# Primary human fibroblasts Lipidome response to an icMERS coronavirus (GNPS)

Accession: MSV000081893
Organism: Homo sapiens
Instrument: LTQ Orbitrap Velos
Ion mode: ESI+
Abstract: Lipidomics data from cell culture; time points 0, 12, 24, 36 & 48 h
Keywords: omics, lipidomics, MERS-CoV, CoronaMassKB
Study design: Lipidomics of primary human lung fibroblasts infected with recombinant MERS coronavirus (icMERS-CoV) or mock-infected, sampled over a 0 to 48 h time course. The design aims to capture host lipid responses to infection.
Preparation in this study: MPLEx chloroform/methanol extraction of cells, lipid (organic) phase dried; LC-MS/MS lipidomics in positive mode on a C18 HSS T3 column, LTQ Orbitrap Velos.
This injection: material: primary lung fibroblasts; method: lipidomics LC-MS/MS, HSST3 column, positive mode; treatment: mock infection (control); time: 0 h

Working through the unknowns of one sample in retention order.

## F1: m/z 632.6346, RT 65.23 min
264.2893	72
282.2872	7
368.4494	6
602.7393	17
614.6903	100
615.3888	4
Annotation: Ion formula C42H82NO2+; adduct and structure open. A better scan would help confirm this. Some main peaks are unassigned, so the spectrum may be mixed.

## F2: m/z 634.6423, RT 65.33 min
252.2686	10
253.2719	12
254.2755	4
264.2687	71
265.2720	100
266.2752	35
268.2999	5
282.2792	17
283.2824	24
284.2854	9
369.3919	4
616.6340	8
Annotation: Best ion formula, uncertain: C42H82NO2+. The selected precursor is its M+2 isotope peak.

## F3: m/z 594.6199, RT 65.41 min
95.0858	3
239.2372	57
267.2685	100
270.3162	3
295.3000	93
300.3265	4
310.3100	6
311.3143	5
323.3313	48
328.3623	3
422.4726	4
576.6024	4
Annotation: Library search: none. Tentative formulas, best first: C39H80NO2+ (88% of fragment height). Assuming C39H80NO2+: peaks explained: 323.3313 C22H43O+, 310.3100 C20H40NO+, 295.3000 C20H39O+, 267.2685 C18H35O+, 239.2372 C16H31O+.

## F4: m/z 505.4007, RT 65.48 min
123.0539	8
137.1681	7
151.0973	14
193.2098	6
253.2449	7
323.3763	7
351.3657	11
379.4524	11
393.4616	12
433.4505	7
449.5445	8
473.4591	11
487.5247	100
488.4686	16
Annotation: Best ion formula, uncertain: C30H53N2O4+. A better scan would help confirm this. Some main peaks are unassigned, so the spectrum may be mixed.

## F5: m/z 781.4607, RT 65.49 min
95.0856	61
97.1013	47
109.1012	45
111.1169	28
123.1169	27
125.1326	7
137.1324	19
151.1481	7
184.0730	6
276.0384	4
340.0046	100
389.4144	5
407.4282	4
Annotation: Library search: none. Formula: undetermined. Low-mass fragments fit 151.1481 C11H19+, 137.1324 C10H17+, 125.1326 C9H17+, 123.1169 C9H15+, 111.1169 C8H15+, 109.1012 C8H13+, 97.1013 C7H13+, 95.0856 C7H11+.

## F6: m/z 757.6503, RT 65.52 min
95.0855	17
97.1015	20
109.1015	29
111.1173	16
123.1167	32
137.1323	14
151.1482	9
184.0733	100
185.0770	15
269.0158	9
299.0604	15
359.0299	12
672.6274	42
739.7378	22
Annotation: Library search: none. Formula: undetermined. Low-mass fragments fit 151.1482 C11H19+, 137.1323 C10H17+, 123.1167 C9H15+, 111.1173 C8H15+, 109.1015 C8H13+, 97.1015 C7H13+, 95.0855 C7H11+.

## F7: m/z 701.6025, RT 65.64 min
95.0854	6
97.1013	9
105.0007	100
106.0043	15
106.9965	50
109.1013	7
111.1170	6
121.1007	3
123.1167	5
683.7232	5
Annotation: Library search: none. Formula: undetermined. Low-mass fragments fit 123.1167 C9H15+, 111.1170 C8H15+, 109.1013 C8H13+, 97.1013 C7H13+, 95.0854 C7H11+.

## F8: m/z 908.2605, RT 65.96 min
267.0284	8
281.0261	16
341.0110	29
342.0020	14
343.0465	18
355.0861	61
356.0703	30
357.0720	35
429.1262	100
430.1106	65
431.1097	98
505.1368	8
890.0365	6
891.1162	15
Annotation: Reads as siloxane background ion. A better scan would help confirm this. Confidence 0.93.

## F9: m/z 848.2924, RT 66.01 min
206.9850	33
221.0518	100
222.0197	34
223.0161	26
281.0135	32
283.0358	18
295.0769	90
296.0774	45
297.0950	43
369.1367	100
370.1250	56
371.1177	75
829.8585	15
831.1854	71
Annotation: Reads as siloxane background ion. A better scan would help confirm this. Confidence 0.93.

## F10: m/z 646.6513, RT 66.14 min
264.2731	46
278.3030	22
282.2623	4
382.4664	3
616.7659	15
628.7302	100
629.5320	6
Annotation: Ion formula C43H84NO2+; adduct and structure open. A better scan would help confirm this. Some main peaks are unassigned, so the spectrum may be mixed.

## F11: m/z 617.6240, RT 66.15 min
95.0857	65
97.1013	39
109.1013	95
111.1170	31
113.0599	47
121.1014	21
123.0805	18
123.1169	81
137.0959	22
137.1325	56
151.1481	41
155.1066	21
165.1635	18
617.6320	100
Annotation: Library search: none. Tentative formulas, best first: C42H81O2+ (96% of fragment height). Assuming C42H81O2+: fragments: 165.1635 C12H21+, 155.1066 C9H15O2+, 151.1481 C11H19+, 137.1325 C10H17+, 137.0959 C9H13O+, 123.1169 C9H15+, 123.0805 C8H11O+, 121.1014 C9H13+, 113.0599 C6H9O2+, 111.1170 C8H15+, 109.1013 C8H13+, 97.1013 C7H13+, 95.0857 C7H11+.

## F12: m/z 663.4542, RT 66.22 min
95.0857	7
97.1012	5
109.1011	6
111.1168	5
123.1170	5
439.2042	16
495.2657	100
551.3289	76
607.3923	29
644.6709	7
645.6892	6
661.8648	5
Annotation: Likely Tris(2,4-di-tert-butylphenyl)phosphate, CC(C)(C)c1ccc(OP(=O)(Oc2ccc(C(C)(C)C)cc2C(C)(C)C)Oc2ccc(C(C)(C)C)cc2C(C)(C)C)c(C(C)(C)C)c1 or a close isomer (C42H63O4P, [M+H]+). Class: Organic phosphoric acids and derivatives. Confidence 0.74.
Structure candidates for C42H63O4P [M+H]+, most likely first: Tris(2,4-di-tert-butylphenyl)phosphate, CC(C)(C)c1ccc(OP(=O)(Oc2ccc(C(C)(C)C)cc2C(C)(C)C)Oc2ccc(C(C)(C)C)cc2C(C)(C)C)c(C(C)(C)C)c1, p=0.39 | tris(3,5-ditert-butylphenyl) phosphate, CC(C)(C)c1cc(OP(=O)(Oc2cc(C(C)(C)C)cc(C(C)(C)C)c2)Oc2cc(C(C)(C)C)cc(C(C)(C)C)c2)cc(C(C)(C)C)c1, p=0.04 | none of these, p=0.57
Peak assignments: m/z 607.3923 C38H56O4P+ loss of C4H8 | m/z 551.3289 C34H48O4P+ | m/z 495.2657 C30H40O4P+ | m/z 439.2042 C26H32O4P+ | m/z 123.1170 C9H15+ | m/z 111.1168 C8H15+ | m/z 109.1011 C8H13+ | m/z 97.1012 C7H13+ | m/z 95.0857 C7H11+

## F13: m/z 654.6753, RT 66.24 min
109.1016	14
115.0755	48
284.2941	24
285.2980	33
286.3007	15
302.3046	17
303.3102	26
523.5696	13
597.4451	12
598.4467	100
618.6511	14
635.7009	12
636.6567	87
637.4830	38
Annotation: Best ion formula, uncertain: C42H88NO3+.

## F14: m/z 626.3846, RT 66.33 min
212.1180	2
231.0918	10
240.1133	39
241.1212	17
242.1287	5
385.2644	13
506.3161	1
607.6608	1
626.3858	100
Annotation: Best ion formula, uncertain: C41H48N5O+. Confidence 0.51.
Peak assignments: m/z 626.3858 C41H48N5O+ precursor | m/z 385.2644 C27H33N2+ | m/z 242.1287 C14H16N3O+ | m/z 241.1212 C14H15N3O+• | m/z 240.1133 C14H14N3O+ | m/z 231.0918 C16H11N2+

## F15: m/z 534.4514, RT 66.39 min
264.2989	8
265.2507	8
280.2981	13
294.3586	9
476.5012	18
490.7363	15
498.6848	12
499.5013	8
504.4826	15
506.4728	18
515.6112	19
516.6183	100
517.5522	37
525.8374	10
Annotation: Best ion formula, uncertain: C33H60NO4+. A better scan would help confirm this.

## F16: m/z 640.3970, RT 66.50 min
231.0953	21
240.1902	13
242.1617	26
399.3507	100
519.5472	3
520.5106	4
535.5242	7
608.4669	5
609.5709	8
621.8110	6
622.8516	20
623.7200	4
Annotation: Ion formula C42H50N5O+; adduct and structure open. A better scan would help confirm this.

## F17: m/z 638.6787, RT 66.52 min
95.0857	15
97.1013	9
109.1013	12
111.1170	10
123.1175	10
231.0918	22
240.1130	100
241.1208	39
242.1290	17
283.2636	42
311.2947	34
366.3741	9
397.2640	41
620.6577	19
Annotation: Best ion formula, uncertain: C42H88NO2+. A better scan would help confirm this.

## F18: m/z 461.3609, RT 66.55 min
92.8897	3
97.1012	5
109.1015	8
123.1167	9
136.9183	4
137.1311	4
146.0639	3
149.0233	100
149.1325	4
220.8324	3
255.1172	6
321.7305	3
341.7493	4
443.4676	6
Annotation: C29H49O4+; most likely C29H48O4 as [M+H]+. No structure assigned. Confidence 0.88.
Structure candidates for C29H48O4 [M+H]+, most likely first: 1-O-decyl 2-O-undecyl benzene-1,2-dicarboxylate, CCCCCCCCCCCOC(=O)c1ccccc1C(=O)OCCCCCCCCCC, p=0.19 | 2-henicosoxycarbonylbenzoic acid, CCCCCCCCCCCCCCCCCCCCCOC(=O)c1ccccc1C(=O)O, p=0.07 | 1-O-decyl 2-O-(9-methyldecyl) benzene-1,2-dicarboxylate, CCCCCCCCCCOC(=O)c1ccccc1C(=O)OCCCCCCCCC(C)C, p=0.03 | none of these, p=0.71
Peak assignments: m/z 149.1325 C11H17+ | m/z 149.0233 C8H5O3+ | m/z 123.1167 C9H15+ | m/z 109.1015 C8H13+ | m/z 97.1012 C7H13+

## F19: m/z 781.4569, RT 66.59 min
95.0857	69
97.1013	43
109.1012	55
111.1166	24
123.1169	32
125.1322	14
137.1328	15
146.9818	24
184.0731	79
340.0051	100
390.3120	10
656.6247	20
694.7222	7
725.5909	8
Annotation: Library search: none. Formula: undetermined. Low-mass fragments fit 137.1328 C10H17+, 125.1322 C9H17+, 123.1169 C9H15+, 111.1166 C8H15+, 109.1012 C8H13+, 97.1013 C7H13+, 95.0857 C7H11+.

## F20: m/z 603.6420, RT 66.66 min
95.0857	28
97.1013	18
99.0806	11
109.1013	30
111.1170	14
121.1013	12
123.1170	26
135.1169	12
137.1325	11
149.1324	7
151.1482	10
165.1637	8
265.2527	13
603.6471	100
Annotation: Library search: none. Tentative formulas, best first: C42H83O+ (97% of fragment height). The first would be C42H82O as [M+H]+. Assuming C42H83O+: fragments: 265.2527 C18H33O+, 165.1637 C12H21+, 151.1482 C11H19+, 149.1324 C11H17+, 137.1325 C10H17+, 135.1169 C10H15+, 123.1170 C9H15+, 121.1013 C9H13+, 111.1170 C8H15+, 109.1013 C8H13+, 99.0806 C6H11O+, 97.1013 C7H13+, 95.0857 C7H11+.

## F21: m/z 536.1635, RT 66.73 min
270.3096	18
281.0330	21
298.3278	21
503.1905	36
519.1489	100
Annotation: Reads as siloxane background ion. A better scan would help confirm this. Confidence 0.93.

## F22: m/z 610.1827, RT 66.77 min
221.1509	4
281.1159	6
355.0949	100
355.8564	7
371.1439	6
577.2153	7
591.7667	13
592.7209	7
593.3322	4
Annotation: Reads as siloxane background ion. A better scan would help confirm this. Confidence 0.93.

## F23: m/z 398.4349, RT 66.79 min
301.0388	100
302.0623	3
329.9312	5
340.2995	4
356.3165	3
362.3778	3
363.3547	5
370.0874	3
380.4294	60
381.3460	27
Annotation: Ion formula C26H56NO+; adduct and structure open. A better scan would help confirm this. Some main peaks are unassigned, so the spectrum may be mixed.

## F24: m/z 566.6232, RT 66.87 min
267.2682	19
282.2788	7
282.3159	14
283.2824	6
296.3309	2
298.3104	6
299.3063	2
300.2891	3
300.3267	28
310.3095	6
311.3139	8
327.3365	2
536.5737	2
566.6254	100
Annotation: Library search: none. Tentative formulas, best first: C38H80NO+ (58% of fragment height). The first would be C38H79NO as [M+H]+. Assuming C38H80NO+: assigned ions: 536.5737 C36H74NO+, 300.3267 C19H42NO+, 298.3104 C19H40NO+, 296.3309 C20H42N+, 282.3159 C19H40N+, 267.2682 C18H35O+.

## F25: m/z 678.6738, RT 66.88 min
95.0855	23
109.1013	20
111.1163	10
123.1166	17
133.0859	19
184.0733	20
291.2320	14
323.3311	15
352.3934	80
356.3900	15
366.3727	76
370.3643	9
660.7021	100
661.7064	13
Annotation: Reads as inorganic or metal-containing ion. A better scan would help confirm this. Confidence 0.78.

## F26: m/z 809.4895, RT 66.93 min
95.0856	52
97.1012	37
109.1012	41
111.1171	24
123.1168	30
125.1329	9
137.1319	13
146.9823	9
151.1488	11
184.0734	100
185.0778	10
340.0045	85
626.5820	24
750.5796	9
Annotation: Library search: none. Formula: undetermined. Low-mass fragments fit 151.1488 C11H19+, 125.1329 C9H17+, 123.1168 C9H15+, 111.1171 C8H15+, 109.1012 C8H13+, 97.1012 C7H13+, 95.0856 C7H11+.

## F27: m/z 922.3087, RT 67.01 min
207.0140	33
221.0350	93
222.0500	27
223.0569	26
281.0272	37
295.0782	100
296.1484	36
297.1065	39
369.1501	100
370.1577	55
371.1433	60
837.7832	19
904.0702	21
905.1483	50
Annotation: Reads as siloxane background ion. A better scan would help confirm this. Confidence 0.93.

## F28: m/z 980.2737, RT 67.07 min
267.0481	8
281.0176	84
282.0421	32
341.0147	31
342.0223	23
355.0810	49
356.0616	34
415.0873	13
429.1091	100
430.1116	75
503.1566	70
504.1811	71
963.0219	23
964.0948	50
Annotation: Reads as siloxane background ion. A better scan would help confirm this. Confidence 0.93.

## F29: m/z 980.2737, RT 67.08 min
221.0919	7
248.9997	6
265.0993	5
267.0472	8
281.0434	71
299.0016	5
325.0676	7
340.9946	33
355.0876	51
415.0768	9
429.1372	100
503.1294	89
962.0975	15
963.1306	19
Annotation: Reads as siloxane background ion. A better scan would help confirm this. Confidence 0.93.
